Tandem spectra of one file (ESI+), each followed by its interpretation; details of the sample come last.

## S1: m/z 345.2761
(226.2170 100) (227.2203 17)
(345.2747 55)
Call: Tentatively CCCCCCCCCCCC(=O)NCCN(CCO)CC(=O)O or a related isomer (C18H36N2O4, [M+H]+). RT 4.4 min.
Peak assignments: m/z 226.2170 C14H28NO+; m/z 345.2747 C18H37N2O4+ precursor
Candidates for C18H36N2O4 [M+H]+, with the chance of each: CCCCCCCCCCCC(=O)NCCN(CCO)CC(=O)O 0.51; something else 0.49

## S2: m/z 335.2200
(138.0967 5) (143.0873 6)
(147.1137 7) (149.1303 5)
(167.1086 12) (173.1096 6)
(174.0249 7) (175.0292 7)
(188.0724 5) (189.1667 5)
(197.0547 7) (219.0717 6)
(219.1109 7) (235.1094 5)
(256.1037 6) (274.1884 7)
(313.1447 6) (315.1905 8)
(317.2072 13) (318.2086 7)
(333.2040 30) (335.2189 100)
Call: No confident formula. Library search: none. RT 4.4 min.

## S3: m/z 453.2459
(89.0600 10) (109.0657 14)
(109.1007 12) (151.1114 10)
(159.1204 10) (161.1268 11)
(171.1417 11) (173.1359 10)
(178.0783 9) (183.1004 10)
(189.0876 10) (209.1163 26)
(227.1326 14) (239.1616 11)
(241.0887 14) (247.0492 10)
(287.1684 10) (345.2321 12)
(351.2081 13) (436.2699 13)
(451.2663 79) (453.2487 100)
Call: Fragments with one fitting formula: 151.1114 C10H15O+, 109.1007 C8H13+, 89.0600 C4H9O2+. No confident formula. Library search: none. RT 4.5 min.

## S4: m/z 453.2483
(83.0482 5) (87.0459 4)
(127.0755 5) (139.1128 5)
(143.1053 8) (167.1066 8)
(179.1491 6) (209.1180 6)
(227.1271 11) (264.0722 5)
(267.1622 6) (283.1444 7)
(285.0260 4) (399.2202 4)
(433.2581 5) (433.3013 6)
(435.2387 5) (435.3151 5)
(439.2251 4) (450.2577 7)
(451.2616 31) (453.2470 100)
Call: Tentative composition C24H37O8+. RT 4.5 min.

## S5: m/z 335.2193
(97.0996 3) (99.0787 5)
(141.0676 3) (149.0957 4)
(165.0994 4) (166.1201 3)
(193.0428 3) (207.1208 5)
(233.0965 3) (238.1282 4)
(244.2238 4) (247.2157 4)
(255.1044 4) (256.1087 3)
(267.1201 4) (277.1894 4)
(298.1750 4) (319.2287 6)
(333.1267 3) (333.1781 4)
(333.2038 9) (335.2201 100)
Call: Tentative composition C18H32NaO4+. RT 4.5 min.

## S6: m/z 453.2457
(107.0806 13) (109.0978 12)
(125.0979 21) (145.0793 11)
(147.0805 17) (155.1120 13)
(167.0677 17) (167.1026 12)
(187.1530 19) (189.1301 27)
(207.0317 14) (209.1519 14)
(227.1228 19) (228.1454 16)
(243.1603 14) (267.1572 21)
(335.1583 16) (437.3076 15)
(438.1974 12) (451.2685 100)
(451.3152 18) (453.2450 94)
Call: Fragments with one fitting formula: 107.0806 C3H11N2O2+. No confident formula. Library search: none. RT 4.5 min.

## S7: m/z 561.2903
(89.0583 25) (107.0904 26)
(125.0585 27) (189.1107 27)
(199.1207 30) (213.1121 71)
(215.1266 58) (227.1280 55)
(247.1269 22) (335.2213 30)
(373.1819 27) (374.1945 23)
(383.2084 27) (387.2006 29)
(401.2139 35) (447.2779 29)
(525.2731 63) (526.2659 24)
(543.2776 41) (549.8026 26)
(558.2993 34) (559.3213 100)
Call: Neutral losses: H2O to 543.2776. No confident formula. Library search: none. RT 4.5 min.

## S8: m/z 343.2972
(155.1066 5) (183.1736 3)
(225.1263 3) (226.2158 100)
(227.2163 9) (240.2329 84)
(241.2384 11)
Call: Tentative composition C19H39N2O3+. This scan alone may not settle the call. RT 4.5 min.
Peak assignments: m/z 155.1066 C9H15O2+; m/z 226.2158 C14H28NO+
